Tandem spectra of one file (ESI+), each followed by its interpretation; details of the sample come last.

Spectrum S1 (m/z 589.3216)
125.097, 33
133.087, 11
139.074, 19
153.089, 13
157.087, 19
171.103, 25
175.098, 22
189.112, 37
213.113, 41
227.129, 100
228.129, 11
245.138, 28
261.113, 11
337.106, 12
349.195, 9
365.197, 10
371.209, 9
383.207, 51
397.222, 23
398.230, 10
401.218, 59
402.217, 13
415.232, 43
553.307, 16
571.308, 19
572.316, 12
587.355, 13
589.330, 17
Tentative composition C29H49O12+. It comes off at 5.6 min.
Peaks:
m/z 125.097 C8H13O+
m/z 133.087 C6H13O3+
m/z 139.074 C8H11O2+
m/z 157.087 C8H13O3+
m/z 171.103 C9H15O3+
m/z 175.098 C8H15O4+
m/z 189.112 C9H17O4+
m/z 213.113 C11H17O4+
m/z 227.129 C12H19O4+
m/z 245.138 C12H21O5+
m/z 261.113 C15H17O4+
m/z 365.197 C20H29O6+
m/z 371.209 C19H31O7+
m/z 383.207 C20H31O7+
m/z 397.222 C21H33O7+
m/z 401.218 C20H33O8+
m/z 415.232 C21H35O8+
m/z 553.307 C29H45O10+ (2 H2O lost)
m/z 571.308 C29H47O11+ (H2O lost)

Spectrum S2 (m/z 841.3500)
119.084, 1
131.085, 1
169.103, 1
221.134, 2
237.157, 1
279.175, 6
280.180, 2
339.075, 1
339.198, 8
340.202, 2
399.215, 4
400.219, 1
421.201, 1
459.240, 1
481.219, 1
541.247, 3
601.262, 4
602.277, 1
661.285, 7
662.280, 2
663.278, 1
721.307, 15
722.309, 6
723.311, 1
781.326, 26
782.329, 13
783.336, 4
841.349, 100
Neutral losses: C2H4O2 to 781.326, C6H12O6 to 661.285. It comes off at 5.7 min.

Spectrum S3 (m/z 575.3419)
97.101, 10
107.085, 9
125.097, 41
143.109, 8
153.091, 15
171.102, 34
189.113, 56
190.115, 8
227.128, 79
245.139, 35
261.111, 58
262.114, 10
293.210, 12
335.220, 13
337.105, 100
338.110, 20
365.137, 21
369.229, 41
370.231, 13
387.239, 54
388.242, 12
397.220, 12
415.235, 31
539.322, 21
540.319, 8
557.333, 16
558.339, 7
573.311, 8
Tentative composition C29H51O11+. It comes off at 5.7 min.
Peaks:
m/z 97.101 C7H13+
m/z 107.085 C8H11+
m/z 125.097 C8H13O+
m/z 153.091 C9H13O2+
m/z 171.102 C9H15O3+
m/z 189.113 C9H17O4+
m/z 227.128 C12H19O4+
m/z 245.139 C12H21O5+
m/z 261.111 C15H17O4+
m/z 293.210 C18H29O3+
m/z 335.220 C20H31O4+
m/z 369.229 C20H33O6+
m/z 387.239 C20H35O7+
m/z 397.220 C21H33O7+
m/z 415.235 C21H35O8+
m/z 539.322 C29H47O9+ (2 H2O lost)
m/z 557.333 C29H49O10+ (H2O lost)

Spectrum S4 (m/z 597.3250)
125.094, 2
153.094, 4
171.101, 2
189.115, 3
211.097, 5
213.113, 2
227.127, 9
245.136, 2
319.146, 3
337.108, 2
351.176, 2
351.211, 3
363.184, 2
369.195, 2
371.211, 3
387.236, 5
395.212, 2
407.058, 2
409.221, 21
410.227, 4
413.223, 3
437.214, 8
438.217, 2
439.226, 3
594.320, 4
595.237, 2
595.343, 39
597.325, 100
The ion is C29H50NaO11+. Class: Glycerolipids. It comes off at 5.7 min.
Peaks:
m/z 125.094 C6H14NaO+
m/z 213.113 C11H17O4+
m/z 337.108 C11H22NaO10+
m/z 351.176 C17H28NaO6+
m/z 351.211 C18H32NaO5+
m/z 369.195 C19H29O7+
m/z 371.211 C19H31O7+
m/z 437.214 C21H34NaO8+
m/z 439.226 C21H36NaO8+
m/z 597.325 C29H50NaO11+ precursor

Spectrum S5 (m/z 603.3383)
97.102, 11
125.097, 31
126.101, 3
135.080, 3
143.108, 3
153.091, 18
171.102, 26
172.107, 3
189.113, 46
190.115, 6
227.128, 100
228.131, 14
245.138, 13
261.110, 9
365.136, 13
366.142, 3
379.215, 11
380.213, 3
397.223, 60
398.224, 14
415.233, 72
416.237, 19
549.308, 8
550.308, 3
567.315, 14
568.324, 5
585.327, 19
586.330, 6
Tentative composition C30H51O12+. Another ion of the same compound would help confirm this. It comes off at 5.8 min.
Peaks:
m/z 97.102 C7H13+
m/z 125.097 C8H13O+
m/z 153.091 C9H13O2+
m/z 171.102 C9H15O3+
m/z 189.113 C9H17O4+
m/z 227.128 C12H19O4+
m/z 245.138 C12H21O5+
m/z 261.110 C15H17O4+
m/z 379.215 C21H31O6+
m/z 397.223 C21H33O7+
m/z 415.233 C21H35O8+
m/z 549.308 C30H45O9+ (3 H2O lost)
m/z 567.315 C30H47O10+ (2 H2O lost)
m/z 585.327 C30H49O11+ (H2O lost)

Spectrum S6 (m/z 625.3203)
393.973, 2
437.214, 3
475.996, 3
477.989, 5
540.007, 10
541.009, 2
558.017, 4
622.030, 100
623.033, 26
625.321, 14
Tentative composition C30H50NaO12+. A better scan would help confirm this. Much of the strong signal is not assigned to this ion. It comes off at 5.8 min.

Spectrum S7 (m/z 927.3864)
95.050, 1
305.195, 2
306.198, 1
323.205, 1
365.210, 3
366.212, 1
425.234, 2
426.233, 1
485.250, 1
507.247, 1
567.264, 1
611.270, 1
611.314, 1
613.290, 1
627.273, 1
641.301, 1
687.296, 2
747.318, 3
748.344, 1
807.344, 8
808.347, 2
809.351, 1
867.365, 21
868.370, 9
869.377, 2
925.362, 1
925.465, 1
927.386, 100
Neutral losses: C2H4O2 to 867.365, C6H12O6 to 747.318. It comes off at 5.9 min.

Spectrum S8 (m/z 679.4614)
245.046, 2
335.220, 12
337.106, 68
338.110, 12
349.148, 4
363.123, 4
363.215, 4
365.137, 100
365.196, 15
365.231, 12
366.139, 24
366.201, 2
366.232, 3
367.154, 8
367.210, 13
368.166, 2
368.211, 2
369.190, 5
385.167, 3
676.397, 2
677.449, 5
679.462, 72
Ranked ion formulas (unconfirmed): C42H63O7+, score 0.12. It comes off at 5.9 min.

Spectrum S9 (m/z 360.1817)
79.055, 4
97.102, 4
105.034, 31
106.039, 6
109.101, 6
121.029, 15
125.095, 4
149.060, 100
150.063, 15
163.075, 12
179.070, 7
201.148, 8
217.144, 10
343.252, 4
Tentative composition C20H26NO5+. It comes off at 6.0 min.
Peaks:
m/z 79.055 C6H7+
m/z 105.034 C7H5O+
m/z 109.101 C8H13+
m/z 121.029 C7H5O2+
m/z 125.095 C8H13O+
m/z 149.060 C9H9O2+
m/z 163.075 C10H11O2+
m/z 179.070 C10H11O3+
m/z 201.148 C11H21O3+
m/z 217.144 C11H21O4+

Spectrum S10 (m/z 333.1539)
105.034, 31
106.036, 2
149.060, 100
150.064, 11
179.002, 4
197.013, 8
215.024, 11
Tentatively Diethylene glycol dibenzoate, O=C(OCCOCCOC(=O)c1ccccc1)c1ccccc1 (C18H18O5, [M+NH4]+). What was isolated is the M+1 isotope of that ion. It comes off at 6.0 min.

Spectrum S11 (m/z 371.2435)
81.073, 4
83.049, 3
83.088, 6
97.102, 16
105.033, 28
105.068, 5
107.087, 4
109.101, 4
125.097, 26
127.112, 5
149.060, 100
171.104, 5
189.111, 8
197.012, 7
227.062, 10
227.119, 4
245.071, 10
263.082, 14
Tentative composition C20H35O6+. Another ion of the same compound would help confirm this. It comes off at 6.1 min.
Peaks:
m/z 97.102 C7H13+
m/z 105.033 C7H5O+
m/z 105.068 C8H9+
m/z 107.087 C8H11+
m/z 125.097 C8H13O+
m/z 127.112 C8H15O+
m/z 149.060 C9H9O2+
m/z 189.111 C9H17O4+

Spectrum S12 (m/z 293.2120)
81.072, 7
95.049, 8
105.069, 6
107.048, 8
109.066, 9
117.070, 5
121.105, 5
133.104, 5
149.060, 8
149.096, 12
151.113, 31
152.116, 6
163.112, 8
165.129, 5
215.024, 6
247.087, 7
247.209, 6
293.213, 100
Tentative composition C18H29O3+. It comes off at 6.2 min.
Peaks:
m/z 95.049 C6H7O+
m/z 105.069 C8H9+
m/z 107.048 C7H7O+
m/z 109.066 C7H9O+
m/z 117.070 C9H9+
m/z 149.060 C9H9O2+
m/z 149.096 C10H13O+
m/z 151.113 C10H15O+
m/z 163.112 C11H15O+
m/z 165.129 C11H17O+
m/z 247.209 C17H27O+ (CH2O2 lost)
m/z 293.213 C18H29O3+ precursor

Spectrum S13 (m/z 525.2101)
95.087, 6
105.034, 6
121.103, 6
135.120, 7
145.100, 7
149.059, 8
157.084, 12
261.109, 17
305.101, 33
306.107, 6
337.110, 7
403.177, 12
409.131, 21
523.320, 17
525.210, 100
By mass alone: 121.103 C9H13+, 95.087 C7H11+. Ranked ion formulas (unconfirmed): C27H34NaO9+, score 0.34. It comes off at 6.3 min.

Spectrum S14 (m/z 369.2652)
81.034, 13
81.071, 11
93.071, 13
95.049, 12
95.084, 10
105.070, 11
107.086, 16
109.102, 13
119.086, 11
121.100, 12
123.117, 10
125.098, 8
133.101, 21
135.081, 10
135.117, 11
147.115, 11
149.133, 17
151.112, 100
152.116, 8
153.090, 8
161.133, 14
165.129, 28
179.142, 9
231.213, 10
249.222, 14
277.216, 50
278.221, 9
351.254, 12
Probably MG 18:3;O, C21H36O5, as [M+H]+. It comes off at 6.4 min.
Peaks:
m/z 81.034 C5H5O+
m/z 81.071 C6H9+
m/z 93.071 C7H9+
m/z 95.049 C6H7O+
m/z 95.084 C7H11+
m/z 105.070 C8H9+
m/z 107.086 C8H11+
m/z 109.102 C8H13+
m/z 119.086 C9H11+
m/z 121.100 C9H13+
m/z 123.117 C9H15+
m/z 125.098 C8H13O+
m/z 133.101 C10H13+
m/z 135.081 C9H11O+
m/z 135.117 C10H15+
m/z 149.133 C11H17+
m/z 151.112 C10H15O+
m/z 153.090 C9H13O2+
m/z 161.133 C12H17+
m/z 165.129 C11H17O+
m/z 179.142 C12H19O+
m/z 231.213 C17H27+
m/z 249.222 C17H29O+
m/z 277.216 C18H29O2+ (C3H8O3 lost)
m/z 351.254 C21H35O4+ (H2O lost)

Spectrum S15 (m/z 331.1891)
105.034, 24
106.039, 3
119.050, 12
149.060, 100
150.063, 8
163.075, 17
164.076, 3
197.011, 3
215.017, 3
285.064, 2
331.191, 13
Tentatively 2-(2-heptoxyethoxy)ethyl benzoate, CCCCCCCOCCOCCOC(=O)c1ccccc1 (C18H28O4, [M+Na]+). It comes off at 6.4 min.
Peaks:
m/z 105.034 C7H5O+
m/z 119.050 C8H7O+
m/z 149.060 C9H9O2+
m/z 163.075 C10H11O2+
m/z 331.191 C18H28NaO4+ precursor
Chance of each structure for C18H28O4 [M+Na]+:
2-(2-heptoxyethoxy)ethyl benzoate, CCCCCCCOCCOCCOC(=O)c1ccccc1 (58%)
something else (42%)

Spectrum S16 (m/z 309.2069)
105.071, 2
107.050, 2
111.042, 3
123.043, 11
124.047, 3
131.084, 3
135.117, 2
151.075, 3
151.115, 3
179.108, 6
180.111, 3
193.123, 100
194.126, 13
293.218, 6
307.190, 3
C18H29O4+; most likely C18H28O4 as [M+H]+. No structure assigned. It comes off at 6.4 min.
Peaks:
m/z 123.043 C7H7O2+
m/z 179.108 C11H15O2+
m/z 193.123 C12H17O2+

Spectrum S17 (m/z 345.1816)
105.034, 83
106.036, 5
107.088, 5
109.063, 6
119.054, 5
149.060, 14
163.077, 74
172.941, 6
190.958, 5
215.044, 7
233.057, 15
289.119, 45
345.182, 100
C15H31NaO5P+; most likely C15H31O5P as [M+Na]+. No structure assigned. A better scan would help confirm this. It comes off at 6.4 min.
Peaks:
m/z 105.034 C7H5O+
m/z 149.060 C9H9O2+
m/z 163.077 C10H11O2+
m/z 215.044 C7H13NaO4P+
m/z 233.057 C7H15NaO5P+
m/z 289.119 C11H23NaO5P+ (C4H8 lost)
m/z 345.182 C15H31NaO5P+ precursor
Chance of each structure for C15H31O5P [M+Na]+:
butyl 3-dibutoxyphosphorylpropanoate, CCCCOC(=O)CCP(=O)(OCCCC)OCCCC (33%)
butyl 2-dibutoxyphosphorylpropanoate, CCCCOC(=O)C(C)P(=O)(OCCCC)OCCCC (5%)
something else (62%)

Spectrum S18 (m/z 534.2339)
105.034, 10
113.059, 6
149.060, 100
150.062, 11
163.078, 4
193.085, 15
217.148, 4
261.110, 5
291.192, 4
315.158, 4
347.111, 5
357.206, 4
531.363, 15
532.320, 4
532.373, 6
C27H36NO10+; most likely C27H32O10 as [M+NH4]+. No structure assigned. Class: Benzene and substituted derivatives. A better scan would help confirm this. It comes off at 6.5 min.
Peaks:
m/z 105.034 C7H5O+
m/z 113.059 C6H9O2+
m/z 149.060 C9H9O2+
m/z 193.085 C11H13O3+
m/z 261.110 C15H17O4+
m/z 347.111 C18H19O7+
Chance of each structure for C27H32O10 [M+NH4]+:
O=C(CCCC(=O)OCCOCCOC(=O)c1ccccc1)OCCOCCOC(=O)c1ccccc1 (in silico) (13%)
CC(CC(=O)OCCOCCOC(=O)c1ccccc1)C(=O)OCCOCCOC(=O)c1ccccc1 (in silico) (3%)
something else (84%)

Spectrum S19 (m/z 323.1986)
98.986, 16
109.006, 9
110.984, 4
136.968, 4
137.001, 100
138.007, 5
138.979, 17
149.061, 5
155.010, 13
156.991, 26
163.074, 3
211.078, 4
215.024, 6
C15H32O5P+; most likely C15H31O5P as [M+H]+. No structure assigned. Class: Organic phosphonic acids and derivatives. It comes off at 6.5 min.
Peaks:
m/z 98.986 H4O4P+
m/z 109.006 C2H6O3P+
m/z 110.984 CH4O4P+
m/z 137.001 C3H6O4P+
m/z 138.979 C2H4O5P+
m/z 149.061 C9H9O2+
m/z 155.010 C3H8O5P+
Chance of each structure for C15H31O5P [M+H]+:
butyl 3-dibutoxyphosphorylpropanoate, CCCCOC(=O)CCP(=O)(OCCCC)OCCCC (35%)
butyl 2-dibutoxyphosphorylpropanoate, CCCCOC(=O)C(C)P(=O)(OCCCC)OCCCC (7%)
something else (58%)

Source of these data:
Organism: Homo sapiens
Instrument: maXis
Preparation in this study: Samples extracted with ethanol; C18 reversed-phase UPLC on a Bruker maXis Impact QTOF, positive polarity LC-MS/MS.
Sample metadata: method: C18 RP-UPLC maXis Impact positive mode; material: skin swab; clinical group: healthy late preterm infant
